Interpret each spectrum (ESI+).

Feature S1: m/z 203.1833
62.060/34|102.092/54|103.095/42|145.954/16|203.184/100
The ion is C11H24NO2+. What was isolated is the M+1 isotope of that ion.

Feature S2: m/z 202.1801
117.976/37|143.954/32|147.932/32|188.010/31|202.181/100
Ion formula probably C11H24NO2+.

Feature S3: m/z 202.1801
102.091/19 = C5H12NO+|154.991/9|202.180/100 = C11H24NO2+ (precursor)
Tentatively 4-Hydroxy-1-(2-hydroxyethyl)-2,2,6,6-tetramethylpiperidine, CC1(C)CC(O)CC(C)(C)N1CCO (C11H23NO2, [M+H]+). This scan alone may not settle the call.
Possible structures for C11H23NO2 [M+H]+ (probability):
4-Hydroxy-1-(2-hydroxyethyl)-2,2,6,6-tetramethylpiperidine, CC1(C)CC(O)CC(C)(C)N1CCO, p=65%
none of these, p=35%

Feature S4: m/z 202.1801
102.091/25 = C5H12NO+|110.957/12|202.181/100 = C11H24NO2+ (precursor)
Tentatively 4-Hydroxy-1-(2-hydroxyethyl)-2,2,6,6-tetramethylpiperidine, CC1(C)CC(O)CC(C)(C)N1CCO (C11H23NO2, [M+H]+). This scan alone may not settle the call.
Possible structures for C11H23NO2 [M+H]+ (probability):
4-Hydroxy-1-(2-hydroxyethyl)-2,2,6,6-tetramethylpiperidine, CC1(C)CC(O)CC(C)(C)N1CCO, p=65%
none of these, p=35%

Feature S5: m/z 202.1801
62.060/28 = C2H8NO+|102.092/62 = C5H12NO+|202.181/100 = C11H24NO2+ (precursor)
Tentatively 4-Hydroxy-1-(2-hydroxyethyl)-2,2,6,6-tetramethylpiperidine, CC1(C)CC(O)CC(C)(C)N1CCO (C11H23NO2, [M+H]+).
Possible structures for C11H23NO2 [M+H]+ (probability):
4-Hydroxy-1-(2-hydroxyethyl)-2,2,6,6-tetramethylpiperidine, CC1(C)CC(O)CC(C)(C)N1CCO, p=70%
none of these, p=30%

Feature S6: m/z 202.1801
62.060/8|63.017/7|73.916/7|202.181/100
Ion C11H24NO2+, likely [M+H]+ of C11H23NO2; structure open.

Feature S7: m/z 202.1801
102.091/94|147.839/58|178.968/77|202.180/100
Ion C11H24NO2+, likely [M+H]+ of C11H23NO2; structure open.

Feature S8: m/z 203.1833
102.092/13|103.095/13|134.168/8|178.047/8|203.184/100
The ion is C11H24NO2+. What was isolated is the M+1 isotope of that ion.

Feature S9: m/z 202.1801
61.936/6|62.060/27 = C2H8NO+|75.099/6|85.065/13 = C5H9O+|98.992/6|101.035/6|102.091/61 = C5H12NO+|202.180/100 = C11H24NO2+ (precursor)
[M+H]+ of C11H23NO2, probably 4-Hydroxy-1-(2-hydroxyethyl)-2,2,6,6-tetramethylpiperidine, CC1(C)CC(O)CC(C)(C)N1CCO. Class: Piperidines.
Possible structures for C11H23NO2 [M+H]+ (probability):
4-Hydroxy-1-(2-hydroxyethyl)-2,2,6,6-tetramethylpiperidine, CC1(C)CC(O)CC(C)(C)N1CCO, p=76%
1-(2-hydroxyethyl)-2,2,5,6-tetramethylpiperidin-4-ol, CC1C(O)CC(C)(C)N(CCO)C1C, p=4%
1-(2-hydroxyethyl)-2,2,5,5-tetramethylpiperidin-4-ol, CC1(C)CN(CCO)C(C)(C)CC1O, p=4%
none of these, p=16%

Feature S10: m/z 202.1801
62.060/30 = C2H8NO+|68.999/18|85.065/18 = C5H9O+|102.092/72 = C5H12NO+|132.153/20|202.180/100 = C11H24NO2+ (precursor)
Tentatively 4-Hydroxy-1-(2-hydroxyethyl)-2,2,6,6-tetramethylpiperidine, CC1(C)CC(O)CC(C)(C)N1CCO (C11H23NO2, [M+H]+).
Possible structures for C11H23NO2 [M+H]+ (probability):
4-Hydroxy-1-(2-hydroxyethyl)-2,2,6,6-tetramethylpiperidine, CC1(C)CC(O)CC(C)(C)N1CCO, p=54%
none of these, p=46%

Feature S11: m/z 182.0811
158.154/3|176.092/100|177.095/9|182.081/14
Ion formula probably C9H12NO3+. Some main peaks are unassigned, so the spectrum may be mixed.

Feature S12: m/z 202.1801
62.060/30 = C2H8NO+|85.065/12 = C5H9O+|102.091/65 = C5H12NO+|202.180/100 = C11H24NO2+ (precursor)
[M+H]+ of C11H23NO2, probably 4-Hydroxy-1-(2-hydroxyethyl)-2,2,6,6-tetramethylpiperidine, CC1(C)CC(O)CC(C)(C)N1CCO. Class: Piperidines.
Possible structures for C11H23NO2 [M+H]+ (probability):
4-Hydroxy-1-(2-hydroxyethyl)-2,2,6,6-tetramethylpiperidine, CC1(C)CC(O)CC(C)(C)N1CCO, p=78%
1-(2-hydroxyethyl)-2,2,5,6-tetramethylpiperidin-4-ol, CC1C(O)CC(C)(C)N(CCO)C1C, p=4%
1-(2-hydroxyethyl)-2,2,5,5-tetramethylpiperidin-4-ol, CC1(C)CN(CCO)C(C)(C)CC1O, p=4%
none of these, p=14%

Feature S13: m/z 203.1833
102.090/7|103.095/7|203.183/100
Tentatively 4-Hydroxy-1-(2-hydroxyethyl)-2,2,6,6-tetramethylpiperidine, CC1(C)CC(O)CC(C)(C)N1CCO (C11H23NO2, [M+H]+). What was isolated is the M+1 isotope of that ion.

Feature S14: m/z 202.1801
62.060/37 = C2H8NO+|85.065/13 = C5H9O+|102.091/76 = C5H12NO+|202.180/100 = C11H24NO2+ (precursor)
[M+H]+ of C11H23NO2, probably 4-Hydroxy-1-(2-hydroxyethyl)-2,2,6,6-tetramethylpiperidine, CC1(C)CC(O)CC(C)(C)N1CCO.
Possible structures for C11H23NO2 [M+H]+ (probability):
4-Hydroxy-1-(2-hydroxyethyl)-2,2,6,6-tetramethylpiperidine, CC1(C)CC(O)CC(C)(C)N1CCO, p=78%
1-(2-hydroxyethyl)-2,2,5,6-tetramethylpiperidin-4-ol, CC1C(O)CC(C)(C)N(CCO)C1C, p=4%
1-(2-hydroxyethyl)-2,2,5,5-tetramethylpiperidin-4-ol, CC1(C)CN(CCO)C(C)(C)CC1O, p=4%
none of these, p=14%

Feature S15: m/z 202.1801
52.021/5|62.060/8 = C2H8NO+|102.092/15 = C5H12NO+|171.194/5|202.180/100 = C11H24NO2+ (precursor)
Tentatively 4-Hydroxy-1-(2-hydroxyethyl)-2,2,6,6-tetramethylpiperidine, CC1(C)CC(O)CC(C)(C)N1CCO (C11H23NO2, [M+H]+).
Possible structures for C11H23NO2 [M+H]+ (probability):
4-Hydroxy-1-(2-hydroxyethyl)-2,2,6,6-tetramethylpiperidine, CC1(C)CC(O)CC(C)(C)N1CCO, p=65%
1-(methoxymethyl)-2,2,6,6-tetramethylpiperidin-4-ol, COCN1C(C)(C)CC(O)CC1(C)C, p=4%
none of these, p=31%

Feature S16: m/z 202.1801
51.953/21|102.092/100 = C5H12NO+|202.180/74 = C11H24NO2+ (precursor)
Tentatively 4-Hydroxy-1-(2-hydroxyethyl)-2,2,6,6-tetramethylpiperidine, CC1(C)CC(O)CC(C)(C)N1CCO (C11H23NO2, [M+H]+). This scan alone may not settle the call.
Possible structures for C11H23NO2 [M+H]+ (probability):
4-Hydroxy-1-(2-hydroxyethyl)-2,2,6,6-tetramethylpiperidine, CC1(C)CC(O)CC(C)(C)N1CCO, p=65%
none of these, p=35%

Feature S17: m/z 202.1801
91.019/16|102.091/23 = C5H12NO+|202.180/100 = C11H24NO2+ (precursor)
Tentatively 4-Hydroxy-1-(2-hydroxyethyl)-2,2,6,6-tetramethylpiperidine, CC1(C)CC(O)CC(C)(C)N1CCO (C11H23NO2, [M+H]+). This scan alone may not settle the call.
Possible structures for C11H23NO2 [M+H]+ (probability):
4-Hydroxy-1-(2-hydroxyethyl)-2,2,6,6-tetramethylpiperidine, CC1(C)CC(O)CC(C)(C)N1CCO, p=65%
none of these, p=35%

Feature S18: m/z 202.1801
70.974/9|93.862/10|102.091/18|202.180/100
Ion C11H24NO2+, likely [M+H]+ of C11H23NO2; structure open.

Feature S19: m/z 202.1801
57.054/61|102.091/73 = C5H12NO+|202.180/100 = C11H24NO2+ (precursor)
Tentatively 4-Hydroxy-1-(2-hydroxyethyl)-2,2,6,6-tetramethylpiperidine, CC1(C)CC(O)CC(C)(C)N1CCO (C11H23NO2, [M+H]+). This scan alone may not settle the call.
Possible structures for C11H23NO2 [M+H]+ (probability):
4-Hydroxy-1-(2-hydroxyethyl)-2,2,6,6-tetramethylpiperidine, CC1(C)CC(O)CC(C)(C)N1CCO, p=65%
none of these, p=35%
